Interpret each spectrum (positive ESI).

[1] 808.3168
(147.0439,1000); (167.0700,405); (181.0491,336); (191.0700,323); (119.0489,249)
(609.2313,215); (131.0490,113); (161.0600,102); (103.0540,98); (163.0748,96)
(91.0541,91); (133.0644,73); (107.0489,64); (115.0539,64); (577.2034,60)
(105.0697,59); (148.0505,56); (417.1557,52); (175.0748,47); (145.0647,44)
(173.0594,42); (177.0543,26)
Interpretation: Small ions: 115.0539 C9H7+, 107.0489 C7H7O+, 105.0697 C8H9+, 103.0540 C8H7+, 91.0541 C7H7+. Collision energy 27.5.

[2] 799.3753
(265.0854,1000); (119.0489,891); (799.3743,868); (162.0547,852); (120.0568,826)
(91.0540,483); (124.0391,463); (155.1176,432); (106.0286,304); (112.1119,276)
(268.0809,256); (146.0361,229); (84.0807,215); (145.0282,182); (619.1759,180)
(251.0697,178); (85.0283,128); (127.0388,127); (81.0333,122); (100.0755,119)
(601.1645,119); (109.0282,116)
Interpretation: Small ions: 155.1176 C8H15N2O+, 127.0388 C6H7O3+, 124.0391 C6H6NO2+, 112.1119 C7H14N+, 109.0282 C6H5O2+, 100.0755 C5H10NO+, 91.0540 C7H7+, 85.0283 C4H5O2+, 84.0807 C5H10N+, 81.0333 C5H5O+. Commonly read as 91.0540 (benzyl or tropylium), 84.0807 (lysine or pipecolate immonium), though other structures fit. Collision energy 27.5.

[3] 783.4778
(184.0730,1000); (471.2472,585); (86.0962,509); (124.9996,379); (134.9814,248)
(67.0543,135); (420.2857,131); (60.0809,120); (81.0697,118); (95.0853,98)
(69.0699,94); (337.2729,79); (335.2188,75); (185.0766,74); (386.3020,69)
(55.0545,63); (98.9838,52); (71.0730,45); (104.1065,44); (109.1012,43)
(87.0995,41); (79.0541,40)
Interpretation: Small ions: 95.0853 C7H11+, 86.0962 C5H12N+, 81.0697 C6H9+, 69.0699 C5H9+, 67.0543 C5H7+, 60.0809 C3H10N+, 55.0545 C4H7+. Collision energy 27.5.

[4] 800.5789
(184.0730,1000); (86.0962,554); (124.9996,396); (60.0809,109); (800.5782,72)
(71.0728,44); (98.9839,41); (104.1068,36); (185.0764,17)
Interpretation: Tentative composition C44H83NO9P+. Class: Glycerophospholipids. Estimated probability 0.88. Collision energy 27.5.
Peak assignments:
800.5782 precursor
184.0730 C5H15NO4P+
124.9996 C2H6O4P+
98.9839 H4O4P+
86.0962 C5H12N+
60.0809 C3H10N+

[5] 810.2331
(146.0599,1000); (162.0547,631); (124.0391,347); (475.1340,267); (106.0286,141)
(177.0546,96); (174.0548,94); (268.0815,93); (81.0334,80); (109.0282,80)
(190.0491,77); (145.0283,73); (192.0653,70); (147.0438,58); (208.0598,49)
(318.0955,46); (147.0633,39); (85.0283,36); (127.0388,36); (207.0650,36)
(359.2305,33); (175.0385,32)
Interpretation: Small ions: 124.0391 C6H6NO2+, 109.0282 C6H5O2+, 81.0334 C5H5O+. Collision energy 27.5.

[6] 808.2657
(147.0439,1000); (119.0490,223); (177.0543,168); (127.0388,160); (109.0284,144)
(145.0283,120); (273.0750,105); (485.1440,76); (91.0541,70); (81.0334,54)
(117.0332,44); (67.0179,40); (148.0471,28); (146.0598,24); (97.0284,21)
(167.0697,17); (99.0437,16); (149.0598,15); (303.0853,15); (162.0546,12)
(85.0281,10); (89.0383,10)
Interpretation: C37H46NO19+; most likely C37H42O19 as [M+NH4]+. No structure assigned. Estimated probability 0.81. Collision energy 27.5.
Peak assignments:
485.1440 C25H25O10+
273.0750 C15H13O5+
177.0543 C10H9O3+
147.0439 C9H7O2+
145.0283 C9H5O2+
127.0388 C6H7O3+
119.0490 C8H7O+
117.0332 C8H5O+
109.0284 C6H5O2+
91.0541 C7H7+
81.0334 C5H5O+
67.0179 C4H3O+

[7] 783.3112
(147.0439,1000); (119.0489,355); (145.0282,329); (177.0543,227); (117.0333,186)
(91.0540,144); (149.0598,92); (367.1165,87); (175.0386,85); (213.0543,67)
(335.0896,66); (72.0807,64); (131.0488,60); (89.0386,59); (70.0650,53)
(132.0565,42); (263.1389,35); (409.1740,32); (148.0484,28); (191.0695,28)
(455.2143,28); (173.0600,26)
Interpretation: Small ions: 91.0540 C7H7+, 89.0386 C7H5+, 72.0807 C4H10N+, 70.0650 C4H8N+. Collision energy 27.5.

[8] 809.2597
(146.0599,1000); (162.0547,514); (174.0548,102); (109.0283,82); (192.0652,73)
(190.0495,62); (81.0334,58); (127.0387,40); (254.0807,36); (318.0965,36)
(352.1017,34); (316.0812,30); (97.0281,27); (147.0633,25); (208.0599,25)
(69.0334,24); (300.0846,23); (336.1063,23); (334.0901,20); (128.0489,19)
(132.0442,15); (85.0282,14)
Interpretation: Small ions: 109.0283 C6H5O2+, 81.0334 C5H5O+. Collision energy 27.5.

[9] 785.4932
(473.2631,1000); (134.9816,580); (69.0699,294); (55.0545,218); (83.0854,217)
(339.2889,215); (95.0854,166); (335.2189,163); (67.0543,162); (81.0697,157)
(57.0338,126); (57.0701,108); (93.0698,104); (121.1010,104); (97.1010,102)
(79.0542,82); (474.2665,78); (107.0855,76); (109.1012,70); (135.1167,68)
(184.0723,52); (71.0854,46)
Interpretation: Small ions: 135.1167 C10H15+, 121.1010 C9H13+, 109.1012 C8H13+, 107.0855 C8H11+, 97.1010 C7H13+, 95.0854 C7H11+, 93.0698 C7H9+, 83.0854 C6H11+, 81.0697 C6H9+, 79.0542 C6H7+, 69.0699 C5H9+, 67.0543 C5H7+, 57.0701 C4H9+, 57.0338 C3H5O+, 55.0545 C4H7+. Collision energy 27.5.

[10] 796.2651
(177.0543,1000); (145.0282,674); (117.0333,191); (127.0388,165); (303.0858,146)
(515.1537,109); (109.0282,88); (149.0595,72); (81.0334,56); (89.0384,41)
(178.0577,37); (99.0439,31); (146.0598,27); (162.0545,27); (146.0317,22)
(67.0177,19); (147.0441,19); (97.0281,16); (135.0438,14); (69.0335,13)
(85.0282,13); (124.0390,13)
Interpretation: C36H46NO19+; most likely C36H42O19 as [M+NH4]+. No structure assigned. Class: Carboxylic acids and derivatives. Estimated probability 0.97. Collision energy 27.5.
Peak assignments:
515.1537 C26H27O11+
303.0858 C16H15O6+
177.0543 C10H9O3+
149.0595 C9H9O2+
145.0282 C9H5O2+
127.0388 C6H7O3+
117.0333 C8H5O+
109.0282 C6H5O2+
89.0384 C7H5+
81.0334 C5H5O+
Possible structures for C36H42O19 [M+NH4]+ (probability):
Smilaside a, COc1cc(C=CC(=O)OCC2OC(CO)(OC3OC(COC(C)=O)C(OC(C)=O)C(O)C3O)C(OC(=O)C=Cc3ccc(O)c(OC)c3)C2O)ccc1O, p=0.13
COc1cc(C=CC(=O)OCC2OC(CO)(OC3OC(COC(C)=O)C(O)C(O)C3OC(C)=O)C(OC(=O)C=Cc3ccc(O)c(OC)c3)C2O)ccc1O, p=0.08
COc1cc(C=CC(=O)OCC2OC(CO)(OC3OC(COC(C)=O)C(O)C(OC(C)=O)C3O)C(OC(=O)C=Cc3ccc(O)c(OC)c3)C2O)ccc1O, p=0.03
other, p=0.76

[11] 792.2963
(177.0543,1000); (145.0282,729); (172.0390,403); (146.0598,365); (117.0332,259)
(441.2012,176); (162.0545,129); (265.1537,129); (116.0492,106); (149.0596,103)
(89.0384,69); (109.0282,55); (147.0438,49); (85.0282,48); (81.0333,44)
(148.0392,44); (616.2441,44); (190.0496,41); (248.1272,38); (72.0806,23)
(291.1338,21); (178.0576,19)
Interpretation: Small ions: 116.0492 C8H6N+, 109.0282 C6H5O2+, 89.0384 C7H5+. Collision energy 27.5.

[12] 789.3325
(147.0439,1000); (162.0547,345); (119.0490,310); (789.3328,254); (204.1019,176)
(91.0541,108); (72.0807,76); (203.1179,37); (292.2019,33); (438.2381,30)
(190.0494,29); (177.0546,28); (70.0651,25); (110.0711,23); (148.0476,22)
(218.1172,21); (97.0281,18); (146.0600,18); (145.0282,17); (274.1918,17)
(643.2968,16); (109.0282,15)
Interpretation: Small ions: 91.0541 C7H7+, 72.0807 C4H10N+. Collision energy 27.5.

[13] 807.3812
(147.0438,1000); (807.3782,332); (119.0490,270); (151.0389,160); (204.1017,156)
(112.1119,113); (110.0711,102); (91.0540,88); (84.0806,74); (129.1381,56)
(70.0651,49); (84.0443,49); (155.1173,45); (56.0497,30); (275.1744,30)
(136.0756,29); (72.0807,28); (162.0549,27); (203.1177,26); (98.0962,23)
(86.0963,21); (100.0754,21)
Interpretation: Tentative composition C42H55N4O12+. Estimated probability 0.53. Collision energy 27.5.
Peak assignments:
807.3782 precursor
204.1017 C12H14NO2+
155.1173 C8H15N2O+
151.0389 C8H7O3+
147.0438 C9H7O2+
129.1381 C7H17N2+
119.0490 C8H7O+
112.1119 C7H14N+
110.0711 C5H8N3+
91.0540 C7H7+
84.0806 C5H10N+
84.0443 C4H6NO+
70.0651 C4H8N+

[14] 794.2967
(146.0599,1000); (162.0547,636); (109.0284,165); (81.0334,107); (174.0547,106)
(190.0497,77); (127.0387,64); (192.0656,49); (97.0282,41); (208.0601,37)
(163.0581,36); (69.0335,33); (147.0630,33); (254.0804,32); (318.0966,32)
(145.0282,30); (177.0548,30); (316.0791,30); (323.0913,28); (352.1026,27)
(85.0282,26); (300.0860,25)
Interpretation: Small ions: 127.0387 C6H7O3+, 109.0284 C6H5O2+, 81.0334 C5H5O+. Collision energy 27.5.

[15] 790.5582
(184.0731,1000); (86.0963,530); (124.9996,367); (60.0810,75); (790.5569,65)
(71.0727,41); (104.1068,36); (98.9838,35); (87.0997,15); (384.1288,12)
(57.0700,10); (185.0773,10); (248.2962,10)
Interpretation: Tentatively the lipid PC 34:2;O2 (C42H80NO10P, [M+H]+). Estimated probability 0.64. Collision energy 27.5.
Peak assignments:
790.5569 precursor
184.0731 C5H15NO4P+
124.9996 C2H6O4P+
86.0963 C5H12N+
60.0810 C3H10N+

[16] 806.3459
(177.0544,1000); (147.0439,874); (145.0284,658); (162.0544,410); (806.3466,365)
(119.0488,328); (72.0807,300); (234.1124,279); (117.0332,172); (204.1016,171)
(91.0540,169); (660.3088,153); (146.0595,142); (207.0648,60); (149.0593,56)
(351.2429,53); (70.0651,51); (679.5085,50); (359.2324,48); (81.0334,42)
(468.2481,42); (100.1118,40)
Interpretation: C42H52N3O13+; most likely C42H51N3O13 as [M+H]+. No structure assigned. Estimated probability 0.83. Collision energy 27.5.
Peak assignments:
806.3466 precursor
468.2481 C26H34N3O5+
359.2324 C21H31N2O3+
351.2429 C23H31N2O+
234.1124 C13H16NO3+
207.0648 C11H11O4+
204.1016 C12H14NO2+
177.0544 C10H9O3+
162.0544 C9H8NO2+
149.0593 C9H9O2+
147.0439 C9H7O2+
146.0595 C9H8NO+
145.0284 C9H5O2+
119.0488 C8H7O+
117.0332 C8H5O+
100.1118 C6H14N+
91.0540 C7H7+
81.0334 C5H5O+
72.0807 C4H10N+
70.0651 C4H8N+

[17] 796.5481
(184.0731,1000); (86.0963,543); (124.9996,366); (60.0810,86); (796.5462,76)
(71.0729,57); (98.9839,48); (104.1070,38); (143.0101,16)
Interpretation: C44H79NO9P+; most likely C44H78NO9P as [M+H]+. No structure assigned. Class: Glycerophospholipids. Estimated probability 0.81. Collision energy 27.5.
Peak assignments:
796.5462 precursor
184.0731 C5H15NO4P+
124.9996 C2H6O4P+
98.9839 H4O4P+
86.0963 C5H12N+
60.0810 C3H10N+

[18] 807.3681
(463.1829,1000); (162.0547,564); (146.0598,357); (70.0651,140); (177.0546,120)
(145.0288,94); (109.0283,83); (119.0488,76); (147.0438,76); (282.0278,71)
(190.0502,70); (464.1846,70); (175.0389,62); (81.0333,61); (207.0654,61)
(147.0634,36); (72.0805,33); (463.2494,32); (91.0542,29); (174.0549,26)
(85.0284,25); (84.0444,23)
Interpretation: Small ions: 109.0283 C6H5O2+, 81.0333 C5H5O+, 70.0651 C4H8N+. Collision energy 27.5.

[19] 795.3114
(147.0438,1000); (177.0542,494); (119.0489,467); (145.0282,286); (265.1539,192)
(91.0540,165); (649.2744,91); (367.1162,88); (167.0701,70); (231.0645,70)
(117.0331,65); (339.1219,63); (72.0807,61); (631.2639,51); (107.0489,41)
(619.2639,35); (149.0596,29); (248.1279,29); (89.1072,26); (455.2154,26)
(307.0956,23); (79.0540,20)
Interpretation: Tentative composition C44H47N2O12+. Estimated probability 0.70. Collision energy 27.5.
Peak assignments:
649.2744 C35H41N2O10+
631.2639 C35H39N2O9+
367.1162 C21H19O6+
339.1219 C20H19O5+
265.1539 C14H21N2O3+
231.0645 C13H11O4+
177.0542 C10H9O3+
167.0701 C9H11O3+
147.0438 C9H7O2+
145.0282 C9H5O2+
119.0489 C8H7O+
117.0331 C8H5O+
107.0489 C7H7O+
91.0540 C7H7+
72.0807 C4H10N+

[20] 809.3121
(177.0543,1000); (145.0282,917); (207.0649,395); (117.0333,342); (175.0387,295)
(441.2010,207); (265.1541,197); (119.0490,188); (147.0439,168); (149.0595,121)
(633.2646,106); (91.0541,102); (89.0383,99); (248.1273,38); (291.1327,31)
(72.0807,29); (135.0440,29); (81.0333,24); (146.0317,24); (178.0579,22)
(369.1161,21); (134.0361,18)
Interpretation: Tentative composition C41H49N2O15+. Estimated probability 0.85. Collision energy 27.5.
Peak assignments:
633.2646 C31H41N2O12+
441.2010 C24H29N2O6+
265.1541 C14H21N2O3+
207.0649 C11H11O4+
177.0543 C10H9O3+
175.0387 C10H7O3+
149.0595 C9H9O2+
147.0439 C9H7O2+
145.0282 C9H5O2+
119.0490 C8H7O+
117.0333 C8H5O+
91.0541 C7H7+
89.0383 C7H5+

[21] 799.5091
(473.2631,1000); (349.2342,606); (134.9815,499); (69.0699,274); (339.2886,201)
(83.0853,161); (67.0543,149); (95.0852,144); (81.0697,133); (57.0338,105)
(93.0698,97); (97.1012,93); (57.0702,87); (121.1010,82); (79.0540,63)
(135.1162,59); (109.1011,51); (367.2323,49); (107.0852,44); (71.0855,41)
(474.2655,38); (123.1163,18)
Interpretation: Small ions: 135.1162 C10H15+, 121.1010 C9H13+, 109.1011 C8H13+, 97.1012 C7H13+, 95.0852 C7H11+, 93.0698 C7H9+, 83.0853 C6H11+, 81.0697 C6H9+, 79.0540 C6H7+, 69.0699 C5H9+, 67.0543 C5H7+, 57.0702 C4H9+, 57.0338 C3H5O+. Collision energy 27.5.

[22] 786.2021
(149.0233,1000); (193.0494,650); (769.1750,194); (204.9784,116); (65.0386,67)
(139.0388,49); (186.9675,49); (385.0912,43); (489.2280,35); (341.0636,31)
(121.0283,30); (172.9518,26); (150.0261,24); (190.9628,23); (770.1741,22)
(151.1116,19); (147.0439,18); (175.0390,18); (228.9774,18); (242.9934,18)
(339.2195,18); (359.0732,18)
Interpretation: C40H36NO16+; most likely C40H32O16 as [M+NH4]+. No structure assigned. Estimated probability 0.79. Collision energy 27.5.
Peak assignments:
769.1750 C40H33O16+ (loss of NH3)
385.0912 C20H17O8+
193.0494 C10H9O4+
149.0233 C8H5O3+
139.0388 C7H7O3+
65.0386 C5H5+
Possible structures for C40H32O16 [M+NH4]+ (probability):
O=C1OCCOC(=O)c2ccc(cc2)C(=O)OCCOC(=O)c2ccc(cc2)C(=O)OCCOC(=O)c2ccc(cc2)C(=O)OCCOC(=O)c2ccc1cc2, p=0.52
other, p=0.48

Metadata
Source given for the study: Zea mays
Acquired on: Q Exactive
Project: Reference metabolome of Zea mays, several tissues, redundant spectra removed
